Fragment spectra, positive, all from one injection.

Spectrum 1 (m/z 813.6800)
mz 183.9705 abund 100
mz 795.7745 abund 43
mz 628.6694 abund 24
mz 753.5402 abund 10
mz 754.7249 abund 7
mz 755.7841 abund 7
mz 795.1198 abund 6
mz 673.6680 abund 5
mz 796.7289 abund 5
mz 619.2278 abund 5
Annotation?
Best ion formula, uncertain: C47H94N2O6P+. This scan alone may not settle the call. Much of the strong signal is not assigned to this ion. Observed at 81.4 min.

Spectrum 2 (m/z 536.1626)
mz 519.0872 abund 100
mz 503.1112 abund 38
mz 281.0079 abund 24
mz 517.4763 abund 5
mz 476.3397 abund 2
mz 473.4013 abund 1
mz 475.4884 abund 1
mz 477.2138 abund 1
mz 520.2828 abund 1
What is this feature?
Likely siloxane background ion. This scan alone may not settle the call. Confidence 0.93. Observed at 81.6 min.

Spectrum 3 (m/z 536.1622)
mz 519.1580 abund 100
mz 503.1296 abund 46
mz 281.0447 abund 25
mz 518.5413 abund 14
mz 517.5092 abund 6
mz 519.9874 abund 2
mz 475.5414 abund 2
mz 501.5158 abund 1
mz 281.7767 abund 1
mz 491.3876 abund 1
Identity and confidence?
Likely siloxane background ion. This scan alone may not settle the call. Confidence 0.93. Observed at 82.6 min.

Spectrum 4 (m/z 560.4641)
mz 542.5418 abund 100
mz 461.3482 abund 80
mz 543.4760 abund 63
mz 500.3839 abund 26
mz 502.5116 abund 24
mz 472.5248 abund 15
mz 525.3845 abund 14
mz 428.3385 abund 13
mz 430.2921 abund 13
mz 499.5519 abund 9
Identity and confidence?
Best ion formula, uncertain: C35H62NO4+. This scan alone may not settle the call. Much of the strong signal is not assigned to this ion. Observed at 82.4 min.

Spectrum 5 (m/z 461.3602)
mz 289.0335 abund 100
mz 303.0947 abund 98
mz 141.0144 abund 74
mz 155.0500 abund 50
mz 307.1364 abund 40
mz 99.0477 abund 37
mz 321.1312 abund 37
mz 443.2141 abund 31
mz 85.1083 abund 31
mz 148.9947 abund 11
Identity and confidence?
Composition C29H49O4+; not identified further. This scan alone may not settle the call. Much of the strong signal is not assigned to this ion. Observed at 82.6 min.

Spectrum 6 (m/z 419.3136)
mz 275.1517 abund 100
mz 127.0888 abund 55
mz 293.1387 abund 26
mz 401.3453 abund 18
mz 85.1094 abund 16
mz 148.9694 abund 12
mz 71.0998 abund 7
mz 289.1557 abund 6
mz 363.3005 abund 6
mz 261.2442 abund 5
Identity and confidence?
Best ion formula, uncertain: C26H43O4+. This scan alone may not settle the call. Much of the strong signal is not assigned to this ion. Observed at 81.9 min.

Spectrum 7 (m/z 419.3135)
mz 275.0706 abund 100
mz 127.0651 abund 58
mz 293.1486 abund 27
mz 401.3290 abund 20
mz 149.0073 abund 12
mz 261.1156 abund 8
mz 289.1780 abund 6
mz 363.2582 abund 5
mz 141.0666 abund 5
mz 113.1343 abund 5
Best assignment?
Composition C26H43O4+; not identified further. This scan alone may not settle the call. Much of the strong signal is not assigned to this ion. Observed at 84.0 min.

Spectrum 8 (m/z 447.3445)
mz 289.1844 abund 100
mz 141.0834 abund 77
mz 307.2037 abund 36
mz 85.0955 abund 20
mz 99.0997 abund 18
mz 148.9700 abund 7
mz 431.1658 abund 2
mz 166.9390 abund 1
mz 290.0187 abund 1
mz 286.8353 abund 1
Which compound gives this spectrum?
Best ion formula, uncertain: C28H47O4+. This scan alone may not settle the call. Much of the strong signal is not assigned to this ion. Observed at 83.5 min.

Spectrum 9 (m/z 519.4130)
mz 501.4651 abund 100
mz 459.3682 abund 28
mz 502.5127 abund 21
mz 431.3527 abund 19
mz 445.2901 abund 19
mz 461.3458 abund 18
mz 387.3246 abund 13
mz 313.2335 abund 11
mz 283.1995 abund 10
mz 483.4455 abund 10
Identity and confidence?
Best ion formula, uncertain: C31H55N2O4+. This scan alone may not settle the call. Observed at 83.2 min.

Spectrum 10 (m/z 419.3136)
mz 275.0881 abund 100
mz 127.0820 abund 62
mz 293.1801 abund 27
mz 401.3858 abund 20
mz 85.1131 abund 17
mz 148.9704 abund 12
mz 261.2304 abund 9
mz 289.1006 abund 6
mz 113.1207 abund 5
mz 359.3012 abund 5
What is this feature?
Best ion formula, uncertain: C26H43O4+. This scan alone may not settle the call. Much of the strong signal is not assigned to this ion. Observed at 82.9 min.

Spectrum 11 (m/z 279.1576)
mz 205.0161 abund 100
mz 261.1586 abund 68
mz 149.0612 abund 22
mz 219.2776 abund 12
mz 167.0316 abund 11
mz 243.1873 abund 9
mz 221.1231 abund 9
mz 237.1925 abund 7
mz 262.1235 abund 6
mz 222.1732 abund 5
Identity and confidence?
Composition C16H23O4+; not identified further. This scan alone may not settle the call. Much of the strong signal is not assigned to this ion. Observed at 83.3 min.

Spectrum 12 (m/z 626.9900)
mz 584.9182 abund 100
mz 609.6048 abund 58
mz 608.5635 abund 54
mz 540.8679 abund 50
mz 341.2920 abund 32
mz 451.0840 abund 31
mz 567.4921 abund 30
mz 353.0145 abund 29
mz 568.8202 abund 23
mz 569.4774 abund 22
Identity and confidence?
Likely inorganic or metal-containing ion. This scan alone may not settle the call. Confidence 0.78. Observed at 82.1 min.

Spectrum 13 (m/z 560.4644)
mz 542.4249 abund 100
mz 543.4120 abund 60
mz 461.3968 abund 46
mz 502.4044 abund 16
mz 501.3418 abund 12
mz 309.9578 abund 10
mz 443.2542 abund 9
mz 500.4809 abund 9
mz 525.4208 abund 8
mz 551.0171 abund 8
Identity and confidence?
Best ion formula, uncertain: C35H62NO4+. This scan alone may not settle the call. Observed at 83.4 min.

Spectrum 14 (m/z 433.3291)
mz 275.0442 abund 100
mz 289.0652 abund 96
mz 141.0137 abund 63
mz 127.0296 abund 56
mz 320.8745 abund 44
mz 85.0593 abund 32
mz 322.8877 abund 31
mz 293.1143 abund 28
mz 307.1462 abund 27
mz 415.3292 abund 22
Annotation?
Best ion formula, uncertain: C27H45O4+. This scan alone may not settle the call. Much of the strong signal is not assigned to this ion. Observed at 82.6 min.

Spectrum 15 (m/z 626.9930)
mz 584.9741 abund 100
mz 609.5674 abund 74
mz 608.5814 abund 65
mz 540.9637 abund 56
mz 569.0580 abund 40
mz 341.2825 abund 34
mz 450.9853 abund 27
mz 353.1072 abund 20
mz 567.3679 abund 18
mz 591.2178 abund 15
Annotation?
Likely inorganic or metal-containing ion. This scan alone may not settle the call. Confidence 0.78. Observed at 83.1 min.

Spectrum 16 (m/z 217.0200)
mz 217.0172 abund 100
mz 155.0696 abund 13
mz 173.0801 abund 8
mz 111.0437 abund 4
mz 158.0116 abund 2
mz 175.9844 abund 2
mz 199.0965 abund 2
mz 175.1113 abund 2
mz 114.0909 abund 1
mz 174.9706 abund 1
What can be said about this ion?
No formula scored well. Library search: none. Observed at 82.0 min.

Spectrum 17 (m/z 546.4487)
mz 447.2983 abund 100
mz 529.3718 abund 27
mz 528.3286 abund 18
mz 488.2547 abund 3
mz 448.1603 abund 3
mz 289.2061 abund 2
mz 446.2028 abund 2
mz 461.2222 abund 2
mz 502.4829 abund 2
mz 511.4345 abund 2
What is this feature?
Best ion formula, uncertain: C34H60NO4+. This scan alone may not settle the call. Much of the strong signal is not assigned to this ion. Observed at 83.4 min.

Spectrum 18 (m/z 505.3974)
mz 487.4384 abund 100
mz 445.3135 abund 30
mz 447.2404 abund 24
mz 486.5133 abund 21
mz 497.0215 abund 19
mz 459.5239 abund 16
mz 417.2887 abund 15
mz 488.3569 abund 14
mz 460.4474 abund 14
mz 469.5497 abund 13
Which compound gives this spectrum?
Best ion formula, uncertain: C30H53N2O4+. This scan alone may not settle the call. Much of the strong signal is not assigned to this ion. Observed at 83.6 min.

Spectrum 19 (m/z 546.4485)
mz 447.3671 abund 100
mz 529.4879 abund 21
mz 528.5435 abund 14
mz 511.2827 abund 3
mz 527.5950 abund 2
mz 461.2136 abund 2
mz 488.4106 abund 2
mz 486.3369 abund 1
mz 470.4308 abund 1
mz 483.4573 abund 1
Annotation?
Best ion formula, uncertain: C34H60NO4+. This scan alone may not settle the call. Confidence 0.78. Observed at 82.3 min.
Annotated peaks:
447.3671 C28H49NO3+•

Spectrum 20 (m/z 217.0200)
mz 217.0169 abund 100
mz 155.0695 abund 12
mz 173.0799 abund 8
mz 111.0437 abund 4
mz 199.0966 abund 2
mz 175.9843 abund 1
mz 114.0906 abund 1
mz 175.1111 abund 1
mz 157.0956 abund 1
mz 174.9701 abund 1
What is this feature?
No formula scored well. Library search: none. Observed at 83.1 min.

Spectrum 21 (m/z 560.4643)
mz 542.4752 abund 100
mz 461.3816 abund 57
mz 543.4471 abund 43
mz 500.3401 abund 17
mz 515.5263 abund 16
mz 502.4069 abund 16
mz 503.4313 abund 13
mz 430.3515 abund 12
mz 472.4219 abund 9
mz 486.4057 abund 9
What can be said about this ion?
Best ion formula, uncertain: C35H62NO4+. This scan alone may not settle the call. Observed at 81.3 min.

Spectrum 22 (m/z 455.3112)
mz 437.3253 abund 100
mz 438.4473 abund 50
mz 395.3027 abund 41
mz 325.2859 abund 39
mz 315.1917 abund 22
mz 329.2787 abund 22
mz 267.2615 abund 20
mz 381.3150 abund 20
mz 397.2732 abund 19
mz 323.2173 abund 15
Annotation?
Best ion formula, uncertain: C27H44NaO4+. This scan alone may not settle the call. Observed at 81.2 min.

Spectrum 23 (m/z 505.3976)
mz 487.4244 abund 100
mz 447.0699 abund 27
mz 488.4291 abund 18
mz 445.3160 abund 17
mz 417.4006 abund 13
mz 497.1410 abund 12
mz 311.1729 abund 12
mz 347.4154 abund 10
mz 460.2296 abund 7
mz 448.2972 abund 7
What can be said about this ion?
Best ion formula, uncertain: C30H53N2O4+. This scan alone may not settle the call. Much of the strong signal is not assigned to this ion. Observed at 81.5 min.

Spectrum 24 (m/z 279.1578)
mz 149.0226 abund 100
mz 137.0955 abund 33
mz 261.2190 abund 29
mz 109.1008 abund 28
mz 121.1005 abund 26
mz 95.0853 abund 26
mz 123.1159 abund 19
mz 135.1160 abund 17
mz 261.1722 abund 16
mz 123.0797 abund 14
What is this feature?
C16H23O4+; most likely C16H22O4 as [M+H]+. No structure assigned. Likely class: Benzene and substituted derivatives. Confidence 0.70. Observed at 82.2 min.
Annotated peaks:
95.0853 C7H11+ (C9H12O4 lost)
109.1008 C8H13+ (C8H10O4 lost)
121.1005 C9H13+ (C7H10O4 lost)
123.0797 C8H11O+ (C8H12O3 lost)
123.1159 C9H15+ (C7H8O4 lost)
135.1160 C10H15+ (C6H8O4 lost)
137.0955 C9H13O+ (C7H10O3 lost)
149.0226 C8H5O3+ (C8H18O lost)

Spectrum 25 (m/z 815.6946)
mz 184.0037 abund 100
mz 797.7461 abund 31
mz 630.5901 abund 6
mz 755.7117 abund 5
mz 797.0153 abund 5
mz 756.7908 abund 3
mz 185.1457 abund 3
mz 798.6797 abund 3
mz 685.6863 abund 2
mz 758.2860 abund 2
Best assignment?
Best ion formula, uncertain: C47H96N2O6P+. This scan alone may not settle the call. Observed at 83.6 min.

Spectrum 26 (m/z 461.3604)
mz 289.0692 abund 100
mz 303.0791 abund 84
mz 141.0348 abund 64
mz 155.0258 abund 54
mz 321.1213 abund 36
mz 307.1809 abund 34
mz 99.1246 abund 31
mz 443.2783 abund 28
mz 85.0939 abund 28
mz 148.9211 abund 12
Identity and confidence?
Composition C29H49O4+; not identified further. This scan alone may not settle the call. Much of the strong signal is not assigned to this ion. Observed at 81.5 min.

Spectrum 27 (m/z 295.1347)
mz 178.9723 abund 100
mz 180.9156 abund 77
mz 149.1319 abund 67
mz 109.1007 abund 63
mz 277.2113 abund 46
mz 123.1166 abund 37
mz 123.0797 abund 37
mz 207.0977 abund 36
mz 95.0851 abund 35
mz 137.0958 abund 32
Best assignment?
Low-mass fragments fit 149.1319 C11H17+, 137.0958 C9H13O+, 123.1166 C9H15+, 109.1007 C8H13+, 95.0851 C7H11+. No formula scored well. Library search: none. Observed at 81.3 min.

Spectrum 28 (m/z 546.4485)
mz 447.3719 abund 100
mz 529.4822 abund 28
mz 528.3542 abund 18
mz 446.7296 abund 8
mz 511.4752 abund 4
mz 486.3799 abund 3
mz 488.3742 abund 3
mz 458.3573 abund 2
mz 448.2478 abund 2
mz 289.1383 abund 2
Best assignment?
Best ion formula, uncertain: C34H60NO4+. This scan alone may not settle the call. Observed at 81.3 min.

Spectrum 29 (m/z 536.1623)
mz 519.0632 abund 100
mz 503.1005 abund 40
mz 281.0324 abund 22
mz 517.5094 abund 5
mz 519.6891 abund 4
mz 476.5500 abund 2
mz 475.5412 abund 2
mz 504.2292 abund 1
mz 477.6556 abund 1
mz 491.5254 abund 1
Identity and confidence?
Likely siloxane background ion. This scan alone may not settle the call. Confidence 0.93. Observed at 83.8 min.

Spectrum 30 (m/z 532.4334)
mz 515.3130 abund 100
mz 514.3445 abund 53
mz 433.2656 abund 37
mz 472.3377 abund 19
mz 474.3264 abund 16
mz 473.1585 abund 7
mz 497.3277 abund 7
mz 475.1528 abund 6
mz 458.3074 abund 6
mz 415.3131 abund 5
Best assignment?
Best ion formula, uncertain: C33H58NO4+. This scan alone may not settle the call. Much of the strong signal is not assigned to this ion. Observed at 83.0 min.

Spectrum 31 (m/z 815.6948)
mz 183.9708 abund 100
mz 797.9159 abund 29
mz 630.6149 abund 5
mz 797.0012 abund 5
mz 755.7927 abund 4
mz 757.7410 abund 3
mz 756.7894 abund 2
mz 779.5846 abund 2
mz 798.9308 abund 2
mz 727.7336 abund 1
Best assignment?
Best ion formula, uncertain: C47H96N2O6P+. Much of the strong signal is not assigned to this ion. Observed at 82.6 min.

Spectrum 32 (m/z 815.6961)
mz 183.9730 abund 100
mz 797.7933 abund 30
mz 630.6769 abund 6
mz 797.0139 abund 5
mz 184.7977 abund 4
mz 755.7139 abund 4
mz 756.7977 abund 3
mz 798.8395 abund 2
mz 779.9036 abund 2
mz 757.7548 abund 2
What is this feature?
Best ion formula, uncertain: C47H96N2O6P+. Much of the strong signal is not assigned to this ion. Observed at 81.6 min.

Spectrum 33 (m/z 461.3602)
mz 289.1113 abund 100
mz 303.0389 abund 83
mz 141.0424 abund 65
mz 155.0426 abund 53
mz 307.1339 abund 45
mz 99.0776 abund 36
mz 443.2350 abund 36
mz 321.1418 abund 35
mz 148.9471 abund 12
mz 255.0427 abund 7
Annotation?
Composition C29H49O4+; not identified further. This scan alone may not settle the call. Much of the strong signal is not assigned to this ion. Observed at 83.6 min.

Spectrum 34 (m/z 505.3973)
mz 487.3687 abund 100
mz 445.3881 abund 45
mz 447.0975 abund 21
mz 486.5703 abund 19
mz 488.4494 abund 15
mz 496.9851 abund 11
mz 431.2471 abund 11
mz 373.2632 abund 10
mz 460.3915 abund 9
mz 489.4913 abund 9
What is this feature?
Best ion formula, uncertain: C30H53N2O4+. This scan alone may not settle the call. Observed at 82.6 min.

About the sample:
Sample origin: Mus musculus
MS platform: LTQ Orbitrap Velos
Preparation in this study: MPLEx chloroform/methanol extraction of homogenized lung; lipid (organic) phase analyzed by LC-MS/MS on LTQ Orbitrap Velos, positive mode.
Time: 1 days
Treatment: mock infection (PBS)
Method: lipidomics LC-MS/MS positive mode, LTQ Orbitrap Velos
Material: lung
Project: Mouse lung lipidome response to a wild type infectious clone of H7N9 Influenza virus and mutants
Keywords: omics, lipidomics, H7N9
